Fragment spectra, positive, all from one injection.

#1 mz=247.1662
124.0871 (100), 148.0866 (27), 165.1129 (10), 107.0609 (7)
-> Ion formula probably C12H19N6+. Confidence 0.74. Observed at 13.1 min.

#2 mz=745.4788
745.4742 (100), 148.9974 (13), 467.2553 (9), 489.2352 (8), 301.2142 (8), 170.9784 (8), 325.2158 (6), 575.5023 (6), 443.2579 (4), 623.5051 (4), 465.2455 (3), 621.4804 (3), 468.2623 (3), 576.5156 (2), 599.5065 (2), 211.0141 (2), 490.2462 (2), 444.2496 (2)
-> Ion formula probably C41H71NaO8P+. Another ion of the same compound would help confirm this. Confidence 0.70. Observed at 12.0 min.

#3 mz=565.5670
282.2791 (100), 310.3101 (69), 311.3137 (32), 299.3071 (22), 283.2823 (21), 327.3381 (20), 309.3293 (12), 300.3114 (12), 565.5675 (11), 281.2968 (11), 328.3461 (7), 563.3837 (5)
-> [M+H]+ of C36H72N2O2; probably N-[2-(hexadecanoylamino)ethyl]octadecanamide, CCCCCCCCCCCCCCCCCC(=O)NCCNC(=O)CCCCCCCCCCCCCCC or a near isomer. Confidence 0.73. Observed at 13.1 min.
Structure candidates for C36H72N2O2 [M+H]+, most likely first: N-[2-(hexadecanoylamino)ethyl]octadecanamide, CCCCCCCCCCCCCCCCCC(=O)NCCNC(=O)CCCCCCCCCCCCCCC (73%); not listed (27%)

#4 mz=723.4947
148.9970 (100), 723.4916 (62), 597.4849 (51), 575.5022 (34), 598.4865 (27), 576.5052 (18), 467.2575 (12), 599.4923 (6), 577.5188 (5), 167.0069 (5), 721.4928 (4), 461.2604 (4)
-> Tentatively CCCCCC=CCC=CCCCCCCCC(=O)OCC(COP(=O)(O)OCC)OC(=O)CCCCCCCCCCCCCCC or a related isomer (C39H73O8P, [M+Na]+). Confidence 0.53. Observed at 12.7 min.
Structure candidates for C39H73O8P [M+Na]+, most likely first: 1-palmitoyl-2-linoleoyl-glycero-3-phosphoethanol, CCCCCC=CCC=CCCCCCCCC(=O)OC(COC(=O)CCCCCCCCCCCCCCC)COP(=O)(O)OCC (30%); CCCCCC=CCC=CCCCCCCCC(=O)OCC(COP(=O)(O)OCC)OC(=O)CCCCCCCCCCCCCCC (20%); CCCCCC=CCC=CCCCCCCCC(=O)OC(COC(=O)C(C)CCCCCCCCCCCCC)COP(=O)(O)OCC (4%); not listed (46%)

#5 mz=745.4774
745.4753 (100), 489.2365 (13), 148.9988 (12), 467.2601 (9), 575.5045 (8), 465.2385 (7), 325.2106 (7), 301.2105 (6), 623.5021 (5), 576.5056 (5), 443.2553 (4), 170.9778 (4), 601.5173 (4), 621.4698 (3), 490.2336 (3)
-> Tentative formulas, best first: C38H70N2O10P+ (score 0.08, explains 100%). Observed at 12.6 min.

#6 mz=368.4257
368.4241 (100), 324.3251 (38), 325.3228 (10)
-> Ion formula probably C25H54N+. A better scan would help confirm this. Observed at 12.5 min.

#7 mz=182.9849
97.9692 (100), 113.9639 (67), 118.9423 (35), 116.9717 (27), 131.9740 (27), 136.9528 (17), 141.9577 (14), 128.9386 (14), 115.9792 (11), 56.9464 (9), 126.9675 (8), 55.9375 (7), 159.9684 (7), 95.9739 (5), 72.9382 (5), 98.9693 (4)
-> Likely inorganic or metal-containing ion. Confidence 0.80. Observed at 13.3 min.

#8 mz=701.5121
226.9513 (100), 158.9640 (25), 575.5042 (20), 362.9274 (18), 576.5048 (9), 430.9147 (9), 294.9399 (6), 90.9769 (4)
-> Composition C39H74O8P+; not identified further. A better scan would help confirm this. Some main peaks are unassigned, so the spectrum may be mixed. Observed at 13.2 min.

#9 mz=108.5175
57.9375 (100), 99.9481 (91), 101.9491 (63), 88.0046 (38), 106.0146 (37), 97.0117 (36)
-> Likely inorganic or metal-containing ion. A better scan would help confirm this. Confidence 0.77. Observed at 13.2 min.

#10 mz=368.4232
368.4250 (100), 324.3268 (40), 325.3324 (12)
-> Ion formula probably C25H54N+. A better scan would help confirm this. Observed at 12.4 min.

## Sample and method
Mass spectrometer: maXis
Run type: blank
Method: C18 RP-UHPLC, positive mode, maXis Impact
Study: GFOP - Food - Plate20 fruit/veg
Accession: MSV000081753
